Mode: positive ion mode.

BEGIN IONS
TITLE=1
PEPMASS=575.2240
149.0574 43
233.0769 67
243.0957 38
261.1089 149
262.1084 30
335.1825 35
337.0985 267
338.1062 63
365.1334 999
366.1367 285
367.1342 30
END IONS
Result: Main product ions: 365.1334 C20H22NaO5+, 261.1089 C13H18NaO4+. Likely formula C31H36O9 ([M+Na]+, ion C31H36NaO9+). Eluted at 271 s.

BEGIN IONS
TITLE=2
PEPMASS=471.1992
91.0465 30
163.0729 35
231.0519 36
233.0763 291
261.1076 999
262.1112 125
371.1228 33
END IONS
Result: Ion formula probably C24H32NaO8+. This scan alone may not settle the call. Eluted at 284 s.

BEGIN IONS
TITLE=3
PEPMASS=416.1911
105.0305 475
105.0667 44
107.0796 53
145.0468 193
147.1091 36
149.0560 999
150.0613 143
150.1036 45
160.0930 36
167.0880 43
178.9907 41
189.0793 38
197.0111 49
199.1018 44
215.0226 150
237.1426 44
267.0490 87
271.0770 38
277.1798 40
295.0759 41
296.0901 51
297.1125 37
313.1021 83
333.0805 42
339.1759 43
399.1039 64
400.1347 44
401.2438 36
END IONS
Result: Main product ions: 296.0901 C17H14NO4+, 149.0560 C4H9N2O4+. Ion formula probably C20H26N5O5+. Eluted at 285 s.

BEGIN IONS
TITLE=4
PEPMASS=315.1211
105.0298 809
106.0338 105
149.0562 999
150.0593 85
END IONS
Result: Composition C18H19O5+; not identified further. This scan alone may not settle the call. Some main peaks are unassigned, so the spectrum may be mixed. Eluted at 287 s.

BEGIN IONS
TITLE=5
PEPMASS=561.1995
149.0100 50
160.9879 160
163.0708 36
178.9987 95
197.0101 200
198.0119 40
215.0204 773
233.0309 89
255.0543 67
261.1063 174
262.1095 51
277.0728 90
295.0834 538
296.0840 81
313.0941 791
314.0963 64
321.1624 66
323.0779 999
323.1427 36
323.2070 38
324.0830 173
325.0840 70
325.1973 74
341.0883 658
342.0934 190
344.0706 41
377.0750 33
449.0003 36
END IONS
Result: Likely formula C29H28F4N2O5 ([M+H]+, ion C29H29F4N2O5+). This scan alone may not settle the call. Eluted at 287 s.
Candidates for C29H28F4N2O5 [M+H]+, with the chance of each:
  COCCCOC(=O)Cc1ccc(C)cc1OCc1cc(-c2ccnc(CN)c2F)c2occ(C(F)(F)F)c2c1 (21%)
  not listed (79%)

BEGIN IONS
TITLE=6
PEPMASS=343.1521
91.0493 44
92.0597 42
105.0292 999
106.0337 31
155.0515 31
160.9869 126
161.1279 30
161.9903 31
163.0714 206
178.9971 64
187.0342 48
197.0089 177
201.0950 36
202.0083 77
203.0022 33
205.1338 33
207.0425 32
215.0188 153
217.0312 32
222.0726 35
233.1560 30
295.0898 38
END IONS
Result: Composition C20H23O5+; not identified further. Some main peaks are unassigned, so the spectrum may be mixed. Eluted at 291 s.

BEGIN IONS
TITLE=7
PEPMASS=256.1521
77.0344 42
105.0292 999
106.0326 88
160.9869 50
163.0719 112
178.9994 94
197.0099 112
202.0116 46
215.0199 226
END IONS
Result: Ion formula probably C13H22NO4+. This scan alone may not settle the call. Some main peaks are unassigned, so the spectrum may be mixed. Eluted at 292 s.

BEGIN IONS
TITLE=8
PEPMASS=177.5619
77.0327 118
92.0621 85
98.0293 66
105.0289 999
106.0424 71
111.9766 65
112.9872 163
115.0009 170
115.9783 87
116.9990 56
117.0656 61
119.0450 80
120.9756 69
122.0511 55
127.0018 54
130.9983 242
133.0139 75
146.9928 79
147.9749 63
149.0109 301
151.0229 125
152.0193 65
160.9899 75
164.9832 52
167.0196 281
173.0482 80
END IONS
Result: No confident formula. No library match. Eluted at 292 s.

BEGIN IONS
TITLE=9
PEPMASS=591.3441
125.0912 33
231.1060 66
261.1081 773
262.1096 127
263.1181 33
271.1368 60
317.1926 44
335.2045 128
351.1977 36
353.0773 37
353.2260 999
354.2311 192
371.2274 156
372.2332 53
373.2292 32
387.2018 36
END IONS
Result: Tentative formulas, best first: C32H51N2O6S+ 0.18. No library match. Eluted at 295 s.

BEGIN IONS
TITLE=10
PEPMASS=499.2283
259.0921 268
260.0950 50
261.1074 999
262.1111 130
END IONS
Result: Composition C26H36NaO8+; not identified further. Another ion of the same compound would help confirm this. Eluted at 297 s.

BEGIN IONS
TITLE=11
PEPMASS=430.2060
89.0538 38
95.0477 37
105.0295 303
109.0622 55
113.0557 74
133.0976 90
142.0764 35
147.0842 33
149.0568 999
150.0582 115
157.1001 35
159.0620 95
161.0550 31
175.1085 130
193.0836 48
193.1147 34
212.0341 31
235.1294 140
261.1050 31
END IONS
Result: Ion formula probably C20H32NO9+. This scan alone may not settle the call. Some main peaks are unassigned, so the spectrum may be mixed. Eluted at 302 s.

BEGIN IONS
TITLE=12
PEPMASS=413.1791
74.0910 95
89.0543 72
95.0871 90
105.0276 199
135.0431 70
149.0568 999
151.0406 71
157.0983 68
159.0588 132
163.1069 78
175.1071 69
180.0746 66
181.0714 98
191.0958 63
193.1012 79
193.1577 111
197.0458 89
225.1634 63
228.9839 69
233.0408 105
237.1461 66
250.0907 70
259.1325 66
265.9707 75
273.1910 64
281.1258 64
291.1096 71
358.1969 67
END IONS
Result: Ion formula probably C20H29O9+. Another ion of the same compound would help confirm this. Some main peaks are unassigned, so the spectrum may be mixed. Eluted at 302 s.

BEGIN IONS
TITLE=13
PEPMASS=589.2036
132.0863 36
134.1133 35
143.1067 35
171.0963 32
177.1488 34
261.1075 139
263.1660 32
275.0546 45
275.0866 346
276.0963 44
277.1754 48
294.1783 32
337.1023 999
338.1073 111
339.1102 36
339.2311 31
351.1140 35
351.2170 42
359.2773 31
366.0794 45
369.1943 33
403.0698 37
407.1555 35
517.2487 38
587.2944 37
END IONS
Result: No confident formula. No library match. Eluted at 302 s.

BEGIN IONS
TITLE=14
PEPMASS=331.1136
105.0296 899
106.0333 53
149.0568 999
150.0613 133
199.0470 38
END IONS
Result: Ion formula probably C16H20NaO6+. This scan alone may not settle the call. Some main peaks are unassigned, so the spectrum may be mixed. Eluted at 305 s.

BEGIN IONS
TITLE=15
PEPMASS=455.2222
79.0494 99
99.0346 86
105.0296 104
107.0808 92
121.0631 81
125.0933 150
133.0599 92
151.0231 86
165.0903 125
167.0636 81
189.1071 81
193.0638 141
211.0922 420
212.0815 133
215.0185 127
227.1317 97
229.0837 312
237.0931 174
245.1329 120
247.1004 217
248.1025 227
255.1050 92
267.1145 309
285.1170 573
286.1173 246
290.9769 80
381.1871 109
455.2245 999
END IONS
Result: Ion formula probably C21H36NaO9+. Another ion of the same compound would help confirm this. Eluted at 307 s.

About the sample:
Organism: Homo sapiens
Instrument: maXis
Study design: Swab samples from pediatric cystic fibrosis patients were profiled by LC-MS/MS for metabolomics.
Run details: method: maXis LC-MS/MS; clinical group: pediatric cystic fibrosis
Title: Pediatric CF samples
MassIVE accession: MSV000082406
